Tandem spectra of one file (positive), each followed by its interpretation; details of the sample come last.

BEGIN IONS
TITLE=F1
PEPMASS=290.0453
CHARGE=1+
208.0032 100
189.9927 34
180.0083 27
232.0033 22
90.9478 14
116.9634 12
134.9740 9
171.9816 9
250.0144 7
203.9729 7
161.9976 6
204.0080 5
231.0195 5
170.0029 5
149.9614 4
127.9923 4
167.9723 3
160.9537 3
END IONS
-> Likely iron adduct ion: FeC10H18O6+. Eluted at 37 s.

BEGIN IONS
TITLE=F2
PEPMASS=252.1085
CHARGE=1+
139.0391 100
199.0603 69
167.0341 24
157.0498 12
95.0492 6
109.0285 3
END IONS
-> Ion C9H18NO7+, likely [M+NH4]+ of C9H14O7; structure open. Eluted at 38 s.
Fragment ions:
95.0492 = C6H7O+
139.0391 = C7H7O3+
157.0498 = C7H9O4+ (C2H9NO3 lost)
167.0341 = C8H7O4+ (CH11NO3 lost)
199.0603 = C9H11O5+ (2 H2O + NH3 lost)

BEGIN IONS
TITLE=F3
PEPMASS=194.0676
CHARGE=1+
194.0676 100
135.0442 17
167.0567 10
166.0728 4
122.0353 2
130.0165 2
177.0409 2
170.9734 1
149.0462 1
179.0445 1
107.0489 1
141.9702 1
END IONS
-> Ion C7H8N5O2+, likely [M+H]+ of C7H7N5O2; structure open. Eluted at 38 s.

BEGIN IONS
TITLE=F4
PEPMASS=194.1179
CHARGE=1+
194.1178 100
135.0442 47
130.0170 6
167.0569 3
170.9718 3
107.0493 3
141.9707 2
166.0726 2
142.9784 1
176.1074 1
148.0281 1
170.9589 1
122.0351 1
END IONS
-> Ion formula C11H16NO2+; adduct and structure open. A better scan would help confirm this. Eluted at 46 s.
Fragment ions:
107.0493 = C7H7O+ (C4H9NO lost)
135.0442 = C8H7O2+ (C3H9N lost)
194.1178 = precursor

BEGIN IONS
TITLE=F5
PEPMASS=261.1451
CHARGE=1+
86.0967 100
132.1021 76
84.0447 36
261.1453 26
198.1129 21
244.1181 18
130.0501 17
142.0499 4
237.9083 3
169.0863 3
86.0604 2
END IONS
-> [M+H]+ of C11H20N2O5; a weak lead is 2-[[(4S)-4-amino-4-carboxybutanoyl]amino]hexanoic acid, CCCCC(NC(=O)CCC(N)C(=O)O)C(=O)O or something close to it. Eluted at 76 s.
Fragment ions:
84.0447 = C4H6NO+
86.0967 = C5H12N+
130.0501 = C5H8NO3+
132.1021 = C6H14NO2+
142.0499 = C6H8NO3+
198.1129 = C10H16NO3+ (CH5NO2 lost)
244.1181 = C11H18NO5+ (NH3 lost)
261.1453 = precursor
Structure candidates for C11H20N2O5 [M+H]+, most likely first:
0.30 gamma-Glutamylleucine, CC(C)CC(NC(=O)CCC(N)C(=O)O)C(=O)O
0.15 gamma-Glu-Ile, CCC(C)C(NC(=O)CCC(N)C(=O)O)C(=O)O
0.08 2-[[(4S)-4-amino-4-carboxybutanoyl]amino]hexanoic acid, CCCCC(NC(=O)CCC(N)C(=O)O)C(=O)O
0.47 not listed

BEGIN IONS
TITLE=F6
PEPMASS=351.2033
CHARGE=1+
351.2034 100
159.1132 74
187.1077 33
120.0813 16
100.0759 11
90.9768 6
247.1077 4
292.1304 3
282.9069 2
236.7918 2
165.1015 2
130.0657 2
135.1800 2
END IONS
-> Tentative composition C17H27N4O4+. Eluted at 76 s.
Fragment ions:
100.0759 = C5H10NO+
120.0813 = C8H10N+
159.1132 = C7H15N2O2+
187.1077 = C8H15N2O3+
247.1077 = C13H15N2O3+
351.2034 = precursor
Structure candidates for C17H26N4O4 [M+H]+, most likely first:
0.10 CC(C)C(NC(=O)C(N)CO)C(=O)NC(Cc1ccccc1)C(N)=O (in silico)
0.03 CC(O)C(NC(=O)C(C)(C)N)C(=O)NC(Cc1ccccc1)C(N)=O (in silico)
0.87 not listed

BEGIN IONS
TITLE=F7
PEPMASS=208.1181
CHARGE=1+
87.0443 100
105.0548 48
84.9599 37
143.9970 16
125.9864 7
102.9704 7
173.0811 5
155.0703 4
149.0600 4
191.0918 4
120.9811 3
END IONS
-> Ion C8H18NO5+, likely [M+NH4]+ of C8H14O5; structure open. Eluted at 117 s.
Fragment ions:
87.0443 = C4H7O2+
105.0548 = C4H9O3+
173.0811 = C8H13O4+ (H2O + NH3 lost)
Structure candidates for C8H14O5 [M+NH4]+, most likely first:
0.16 CC(O)CC(=O)OC(C)CC(=O)O
0.84 not listed

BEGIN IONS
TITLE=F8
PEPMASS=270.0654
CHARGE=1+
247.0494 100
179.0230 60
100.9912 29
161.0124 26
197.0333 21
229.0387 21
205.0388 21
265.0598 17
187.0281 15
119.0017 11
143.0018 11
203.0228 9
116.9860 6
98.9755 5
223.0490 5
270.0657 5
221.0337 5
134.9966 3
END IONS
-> Likely calcium adduct ion: CaC10H16NO5+. Eluted at 118 s.

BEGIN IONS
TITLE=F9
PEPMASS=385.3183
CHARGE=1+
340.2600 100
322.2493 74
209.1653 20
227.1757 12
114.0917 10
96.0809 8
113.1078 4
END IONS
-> Precursor loses C2H7N to 340.2600. Ranked ion formulas (unconfirmed): C20H41N4O3+, score 0.62. Top candidate: [M+H]+ of C20H40N4O3. Under C20H41N4O3+: fragment formulas: 340.2600 C18H34N3O3+, 322.2493 C18H32N3O2+, 227.1757 C12H23N2O2+, 209.1653 C12H21N2O+, 114.0917 C6H12NO+, 96.0809 C6H10N+. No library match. Eluted at 139 s.

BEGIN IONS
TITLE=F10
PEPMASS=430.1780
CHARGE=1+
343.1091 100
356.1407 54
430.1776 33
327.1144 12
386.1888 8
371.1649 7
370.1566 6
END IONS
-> Tentative composition C20H29N3NaO4S+. This ion alone may not settle the call. Eluted at 149 s.
Fragment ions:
327.1144 = C16H20N2NaO2S+
343.1091 = C16H20N2NaO3S+ (C4H9NO lost)
356.1407 = C17H23N3NaO2S+ (C3H6O2 lost)
370.1566 = C18H25N3NaO2S+ (C2H4O2 lost)
386.1888 = C19H29N3NaO2S+ (CO2 lost)
430.1776 = precursor

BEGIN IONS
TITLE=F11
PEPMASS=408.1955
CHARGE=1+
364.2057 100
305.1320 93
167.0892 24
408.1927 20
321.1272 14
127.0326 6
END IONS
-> Tentative composition C20H30N3O4S+. Eluted at 149 s.
Fragment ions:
127.0326 = C5H7N2S+
167.0892 = C10H15S+
305.1320 = C16H21N2O2S+
321.1272 = C16H21N2O3S+ (C4H9NO lost)
364.2057 = C19H30N3O2S+ (CO2 lost)
408.1927 = precursor

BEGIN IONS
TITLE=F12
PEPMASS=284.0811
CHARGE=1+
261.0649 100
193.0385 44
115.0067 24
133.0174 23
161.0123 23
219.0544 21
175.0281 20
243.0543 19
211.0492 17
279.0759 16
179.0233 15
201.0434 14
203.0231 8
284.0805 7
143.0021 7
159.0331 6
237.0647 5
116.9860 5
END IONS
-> Reads as metal adduct ion. Eluted at 149 s.

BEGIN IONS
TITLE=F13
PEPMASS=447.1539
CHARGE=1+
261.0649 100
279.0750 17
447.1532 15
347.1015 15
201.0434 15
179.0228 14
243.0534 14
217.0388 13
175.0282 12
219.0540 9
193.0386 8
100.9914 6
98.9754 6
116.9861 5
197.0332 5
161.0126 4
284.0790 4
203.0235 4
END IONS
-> Reads as metal adduct ion. Eluted at 151 s.

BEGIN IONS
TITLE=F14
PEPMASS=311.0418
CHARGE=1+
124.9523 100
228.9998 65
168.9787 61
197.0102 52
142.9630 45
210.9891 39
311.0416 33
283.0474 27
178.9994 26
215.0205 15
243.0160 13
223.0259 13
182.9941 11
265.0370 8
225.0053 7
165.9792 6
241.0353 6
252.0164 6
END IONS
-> Precursor loses CO to 283.0474, C5H8O4 to 178.9994. No confident formula. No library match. Eluted at 151 s.

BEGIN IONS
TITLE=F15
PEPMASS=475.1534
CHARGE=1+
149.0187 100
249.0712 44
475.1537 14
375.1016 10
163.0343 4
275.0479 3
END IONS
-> Ranked ion formulas (unconfirmed): C23H27N2O7S+, score 0.33. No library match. Eluted at 152 s.

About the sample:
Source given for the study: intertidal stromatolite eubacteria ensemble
Acquired on: Q Exactive
Preparation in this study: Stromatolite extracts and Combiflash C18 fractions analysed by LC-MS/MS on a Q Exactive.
Material: stromatolite
Setting: intertidal pool
Flag: 7
Project: South African Stromatolites 03/18 Scoenmakerskop
Repository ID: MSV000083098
